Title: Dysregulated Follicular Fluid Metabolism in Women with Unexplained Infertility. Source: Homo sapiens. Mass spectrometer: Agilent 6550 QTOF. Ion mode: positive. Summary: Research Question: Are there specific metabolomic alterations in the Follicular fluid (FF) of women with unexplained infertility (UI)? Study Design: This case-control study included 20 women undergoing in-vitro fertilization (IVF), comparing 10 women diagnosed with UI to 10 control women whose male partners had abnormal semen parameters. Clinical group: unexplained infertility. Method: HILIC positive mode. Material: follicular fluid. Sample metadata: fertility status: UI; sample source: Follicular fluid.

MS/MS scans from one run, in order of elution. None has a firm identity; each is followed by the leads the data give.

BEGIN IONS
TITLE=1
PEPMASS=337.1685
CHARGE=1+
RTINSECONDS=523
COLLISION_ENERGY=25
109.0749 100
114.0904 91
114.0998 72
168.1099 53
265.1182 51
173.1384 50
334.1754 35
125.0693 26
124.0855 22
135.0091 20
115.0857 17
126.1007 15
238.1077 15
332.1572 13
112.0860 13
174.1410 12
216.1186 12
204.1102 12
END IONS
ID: Fragments with one fitting formula: 126.1007 C6H12N3+, 124.0855 C6H10N3+, 115.0857 C5H11N2O+, 109.0749 C6H9N2+.

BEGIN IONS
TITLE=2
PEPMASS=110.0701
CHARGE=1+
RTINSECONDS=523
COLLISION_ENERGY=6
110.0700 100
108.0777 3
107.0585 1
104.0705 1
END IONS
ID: Ion formula probably C5H8N3+.

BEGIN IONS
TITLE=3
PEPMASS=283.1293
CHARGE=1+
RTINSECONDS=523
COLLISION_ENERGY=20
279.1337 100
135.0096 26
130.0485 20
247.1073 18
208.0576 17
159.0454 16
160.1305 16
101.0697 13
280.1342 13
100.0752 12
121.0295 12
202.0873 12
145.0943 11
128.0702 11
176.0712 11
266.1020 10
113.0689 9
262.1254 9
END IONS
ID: Reads as metal adduct ion.

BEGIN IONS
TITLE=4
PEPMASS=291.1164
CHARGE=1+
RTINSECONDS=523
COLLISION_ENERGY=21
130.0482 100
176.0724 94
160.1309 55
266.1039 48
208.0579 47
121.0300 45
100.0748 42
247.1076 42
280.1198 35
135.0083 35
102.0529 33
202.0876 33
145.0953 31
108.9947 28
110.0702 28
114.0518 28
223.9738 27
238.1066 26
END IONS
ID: Ion formula probably C11H19N2O7+. This ion alone may not settle the call.

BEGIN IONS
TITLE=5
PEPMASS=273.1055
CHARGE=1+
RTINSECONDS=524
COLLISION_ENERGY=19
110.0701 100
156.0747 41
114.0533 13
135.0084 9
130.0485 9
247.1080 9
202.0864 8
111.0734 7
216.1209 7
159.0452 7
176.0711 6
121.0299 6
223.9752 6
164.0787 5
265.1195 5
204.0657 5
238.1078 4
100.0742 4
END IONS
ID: Fragments with one fitting formula: 156.0747 C6H10N3O2+, 130.0485 C5H8NO3+, 114.0533 C5H8NO2+, 110.0701 C5H8N3+. Commonly read as 110.0701 (histidine immonium), though other structures fit.

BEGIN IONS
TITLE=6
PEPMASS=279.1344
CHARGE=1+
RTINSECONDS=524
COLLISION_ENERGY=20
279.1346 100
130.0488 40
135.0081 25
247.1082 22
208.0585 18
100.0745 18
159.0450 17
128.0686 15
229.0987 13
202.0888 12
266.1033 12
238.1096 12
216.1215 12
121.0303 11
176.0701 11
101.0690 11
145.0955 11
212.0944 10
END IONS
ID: Precursor loses CH4O to 247.1082. Fragments with one fitting formula: 145.0955 C6H13N2O2+, 130.0488 C5H8NO3+.

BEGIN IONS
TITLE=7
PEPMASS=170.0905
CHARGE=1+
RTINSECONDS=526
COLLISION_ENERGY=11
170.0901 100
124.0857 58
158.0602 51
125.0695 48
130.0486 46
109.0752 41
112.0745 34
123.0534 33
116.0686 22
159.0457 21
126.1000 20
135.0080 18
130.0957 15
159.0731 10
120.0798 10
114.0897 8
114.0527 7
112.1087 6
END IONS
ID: C7H12N3O2+; most likely C7H11N3O2 as [M+H]+. No structure assigned.

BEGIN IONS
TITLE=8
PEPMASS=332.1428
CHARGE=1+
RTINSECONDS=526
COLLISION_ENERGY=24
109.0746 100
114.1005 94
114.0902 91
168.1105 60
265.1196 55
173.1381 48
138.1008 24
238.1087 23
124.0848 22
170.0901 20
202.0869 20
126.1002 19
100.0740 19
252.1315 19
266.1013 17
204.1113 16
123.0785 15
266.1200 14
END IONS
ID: Precursor loses C6H10O5 to 170.0901. Fragments with one fitting formula: 170.0901 C7H12N3O2+, 138.1008 C7H12N3+, 109.0746 C6H9N2+.

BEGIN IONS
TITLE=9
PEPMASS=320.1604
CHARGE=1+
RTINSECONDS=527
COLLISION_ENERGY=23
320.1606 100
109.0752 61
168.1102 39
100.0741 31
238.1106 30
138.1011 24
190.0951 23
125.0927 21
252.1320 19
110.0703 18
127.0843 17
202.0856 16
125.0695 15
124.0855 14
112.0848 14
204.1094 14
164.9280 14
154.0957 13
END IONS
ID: Fragments with one fitting formula: 154.0957 C7H12N3O+, 138.1011 C7H12N3+, 124.0855 C6H10N3+, 109.0752 C6H9N2+.

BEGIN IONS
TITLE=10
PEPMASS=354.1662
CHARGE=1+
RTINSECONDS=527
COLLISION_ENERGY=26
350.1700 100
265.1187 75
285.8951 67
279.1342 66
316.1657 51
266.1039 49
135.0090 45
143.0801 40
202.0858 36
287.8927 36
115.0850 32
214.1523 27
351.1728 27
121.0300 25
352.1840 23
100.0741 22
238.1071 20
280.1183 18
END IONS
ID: Precursor loses C2H5NO2 to 279.1342. Fragments with one fitting formula: 143.0801 C6H11N2O2+, 115.0850 C5H11N2O+.

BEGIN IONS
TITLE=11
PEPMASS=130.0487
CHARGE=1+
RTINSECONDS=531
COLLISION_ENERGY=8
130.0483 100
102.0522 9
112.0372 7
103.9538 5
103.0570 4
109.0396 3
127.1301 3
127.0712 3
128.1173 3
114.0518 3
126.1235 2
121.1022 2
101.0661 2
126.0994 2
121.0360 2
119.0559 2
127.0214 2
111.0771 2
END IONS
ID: Ion formula probably C5H8NO3+.

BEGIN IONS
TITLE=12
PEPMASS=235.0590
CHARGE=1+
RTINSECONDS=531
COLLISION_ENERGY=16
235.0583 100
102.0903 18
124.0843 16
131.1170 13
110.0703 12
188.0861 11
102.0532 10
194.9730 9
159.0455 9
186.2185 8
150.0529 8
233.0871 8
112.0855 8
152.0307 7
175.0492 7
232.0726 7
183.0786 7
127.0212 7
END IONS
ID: Fragments with one fitting formula: 112.0855 C5H10N3+, 102.0532 C4H8NO2+.

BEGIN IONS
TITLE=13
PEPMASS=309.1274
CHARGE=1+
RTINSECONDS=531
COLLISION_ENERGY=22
130.0483 100 C5H8NO3+ (loss of C6H13NO5)
154.0958 96
223.9740 62
208.0583 59 C10H10NO4+ (loss of CH11NO4)
110.0701 43
190.0943 41
238.1147 35
112.0852 25
225.0839 22 C10H13N2O4+ (loss of CH8O4)
156.0739 20
111.0538 19 C5H7N2O+ (loss of C6H14O7)
127.0363 16
273.1086 15
250.9843 14
102.0533 14 C4H8NO2+
192.0625 14
142.0490 14 C6H8NO3+ (loss of C5H13NO5)
198.0846 13
END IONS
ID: C11H21N2O8+; most likely C11H20N2O8 as [M+H]+. No structure assigned. This scan alone may not settle the call.
Ranked candidates for C11H20N2O8 [M+H]+: NC(=O)CCC(NCC(=O)C(O)C(O)C(O)CO)C(=O)O: 33% | other: 67%

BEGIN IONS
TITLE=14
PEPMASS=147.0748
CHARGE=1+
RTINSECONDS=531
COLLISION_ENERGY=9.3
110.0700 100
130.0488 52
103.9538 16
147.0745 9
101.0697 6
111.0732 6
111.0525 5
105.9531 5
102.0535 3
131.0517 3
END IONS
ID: Ion formula probably C5H11N2O3+. This ion alone may not settle the call.

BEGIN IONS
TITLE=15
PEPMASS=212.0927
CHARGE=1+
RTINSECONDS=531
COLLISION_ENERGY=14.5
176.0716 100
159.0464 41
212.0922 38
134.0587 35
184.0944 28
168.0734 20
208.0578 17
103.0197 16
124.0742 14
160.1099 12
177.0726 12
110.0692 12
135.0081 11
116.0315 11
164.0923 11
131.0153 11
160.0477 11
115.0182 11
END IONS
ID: Precursor loses 2 H2O to 176.0716.

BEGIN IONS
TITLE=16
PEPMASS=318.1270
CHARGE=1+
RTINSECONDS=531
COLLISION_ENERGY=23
154.0957 100 C7H12N3O+ (loss of C5H8O6)
110.0697 68 C5H8N3+
190.0947 56
156.0740 43
111.0538 42 C5H7N2O+
130.0486 36 C5H8NO3+ (loss of C7H12N2O4)
112.0856 35 C5H10N3+
238.1160 32 C11H16N3O3+ (loss of CH4O4)
223.9739 32
124.0861 28 C6H10N3+ (loss of C6H10O7)
208.0589 28 C10H10NO4+ (loss of C2H10N2O3)
109.0618 15 C5H7N3+•
111.0423 15 C6H7O2+
127.0369 14
100.0744 14 C5H10NO+
152.0797 13 C7H10N3O+ (loss of C5H10O6)
122.0692 12
125.0932 11
END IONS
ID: Ion formula probably C12H20N3O7+.
Ranked candidates for C12H19N3O7 [M+H]+: O=C(O)C(Cc1cnc[nH]1)NC1OC(CO)C(O)C(O)C1O: 18% | N-(1-Deoxy-1-fructosyl)histidine, O=C(O)C(Cc1c[nH]cn1)NCC1(O)OC(CO)C(O)C1O: 17% | other: 65%

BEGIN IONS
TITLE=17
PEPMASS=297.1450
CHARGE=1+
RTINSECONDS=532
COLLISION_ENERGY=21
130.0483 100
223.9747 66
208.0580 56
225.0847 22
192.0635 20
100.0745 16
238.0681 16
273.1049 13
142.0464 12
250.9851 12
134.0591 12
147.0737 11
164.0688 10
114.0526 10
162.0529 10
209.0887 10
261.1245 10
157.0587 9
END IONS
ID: Unknown.

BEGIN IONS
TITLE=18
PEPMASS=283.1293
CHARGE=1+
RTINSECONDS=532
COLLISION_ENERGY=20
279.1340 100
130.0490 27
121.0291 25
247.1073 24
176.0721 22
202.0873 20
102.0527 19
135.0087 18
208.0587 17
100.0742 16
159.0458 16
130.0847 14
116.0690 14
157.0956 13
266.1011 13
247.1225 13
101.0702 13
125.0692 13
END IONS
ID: Reads as metal adduct ion.

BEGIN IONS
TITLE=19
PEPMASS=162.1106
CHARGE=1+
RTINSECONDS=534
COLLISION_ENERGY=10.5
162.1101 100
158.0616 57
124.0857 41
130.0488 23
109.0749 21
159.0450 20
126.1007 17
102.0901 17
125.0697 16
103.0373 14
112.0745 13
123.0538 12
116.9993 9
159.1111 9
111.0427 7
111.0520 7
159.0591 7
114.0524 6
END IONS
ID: Ion formula probably C7H16NO3+. This spectrum alone may not be enough to confirm it. Some main peaks are unassigned, so the spectrum may be mixed.

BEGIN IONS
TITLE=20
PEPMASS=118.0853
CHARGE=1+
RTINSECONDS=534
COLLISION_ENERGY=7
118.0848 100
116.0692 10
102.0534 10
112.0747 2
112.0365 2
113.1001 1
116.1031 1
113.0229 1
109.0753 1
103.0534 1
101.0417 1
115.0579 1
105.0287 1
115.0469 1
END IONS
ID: Composition C5H12NO2+; not identified further.

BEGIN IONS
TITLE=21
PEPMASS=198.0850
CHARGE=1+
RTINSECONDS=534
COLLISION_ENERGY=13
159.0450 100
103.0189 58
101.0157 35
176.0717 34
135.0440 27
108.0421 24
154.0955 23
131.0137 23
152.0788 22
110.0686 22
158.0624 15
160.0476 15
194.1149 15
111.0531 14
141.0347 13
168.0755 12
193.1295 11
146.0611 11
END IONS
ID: Ion formula probably C8H12N3O3+. This scan alone may not settle the call. Some main peaks are unassigned, so the spectrum may be mixed.

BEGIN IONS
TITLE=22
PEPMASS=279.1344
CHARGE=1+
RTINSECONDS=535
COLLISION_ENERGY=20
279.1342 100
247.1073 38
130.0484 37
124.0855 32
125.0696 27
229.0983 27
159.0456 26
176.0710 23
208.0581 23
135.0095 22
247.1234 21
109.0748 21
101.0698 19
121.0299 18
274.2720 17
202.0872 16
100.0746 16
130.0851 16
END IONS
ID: Precursor loses CH4O to 247.1073. Fragments with one fitting formula: 130.0484 C5H8NO3+, 124.0855 C6H10N3+, 109.0748 C6H9N2+, 101.0698 C4H9N2O+.

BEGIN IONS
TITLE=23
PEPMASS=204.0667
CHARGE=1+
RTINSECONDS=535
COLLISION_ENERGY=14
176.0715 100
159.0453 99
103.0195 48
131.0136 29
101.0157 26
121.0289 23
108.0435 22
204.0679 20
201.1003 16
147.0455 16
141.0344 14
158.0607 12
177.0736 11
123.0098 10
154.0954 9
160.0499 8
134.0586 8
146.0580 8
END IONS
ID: Precursor loses CO to 176.0715, CH3NO to 159.0453, CH2O2 to 158.0607. Ranked ion formulas (unconfirmed): C8H14NO3S+, score 0.69. If C8H14NO3S+: fragment formulas: 176.0715 C7H14NO2S+, 159.0453 C7H11O2S+, 147.0455 C6H11O2S+, 134.0586 C8H8NO+, 123.0098 C3H7O3S+, 108.0435 C6H6NO+, 103.0195 C4H7OS+.

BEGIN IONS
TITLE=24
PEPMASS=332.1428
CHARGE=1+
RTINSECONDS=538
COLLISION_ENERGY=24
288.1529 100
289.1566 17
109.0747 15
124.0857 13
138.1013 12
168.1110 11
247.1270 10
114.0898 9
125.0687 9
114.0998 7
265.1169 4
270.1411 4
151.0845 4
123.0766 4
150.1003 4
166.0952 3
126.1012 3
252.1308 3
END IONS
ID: Precursor loses CO2 to 288.1529. Ranked ion formulas (unconfirmed): C13H22N3O7+, score 0.71. If right, neutral C13H21N3O7, [M+H]+. If C13H22N3O7+: fragments: 288.1529 C12H22N3O5+, 270.1411 C12H20N3O4+, 247.1270 C10H19N2O5+, 168.1110 C8H14N3O+, 138.1013 C7H12N3+, 124.0857 C6H10N3+, 114.0898 C6H12NO+, 109.0747 C6H9N2+.

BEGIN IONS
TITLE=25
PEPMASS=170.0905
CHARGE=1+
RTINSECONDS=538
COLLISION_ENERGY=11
170.0898 100 precursor
124.0864 74 C6H10N3+ (loss of CH2O2)
109.0747 72 C6H9N2+ (loss of CH3NO2)
158.0624 67
123.0537 49 C6H7N2O+ (loss of CH5NO)
116.0693 46 C5H10NO2+ (loss of C2H2N2)
125.0694 46 C6H9N2O+ (loss of CH3NO)
130.0483 41
112.0740 39 C6H10NO+ (loss of CH2N2O)
159.0461 30
135.0081 26
126.1006 23 C6H12N3+ (loss of CO2)
120.0777 17
157.0404 13
104.9976 11
130.0961 11
119.0141 10
158.0900 10
END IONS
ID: C7H12N3O2+; most likely C7H11N3O2 as [M+H]+. No structure assigned.
Ranked candidates for C7H11N3O2 [M+H]+: 1-Methyl-L-histidine, Cn1cnc(CC(N)C(=O)O)c1: 9% | 3-methylhistidine, Cn1cncc1CC(N)C(=O)O: 5% | other: 86%
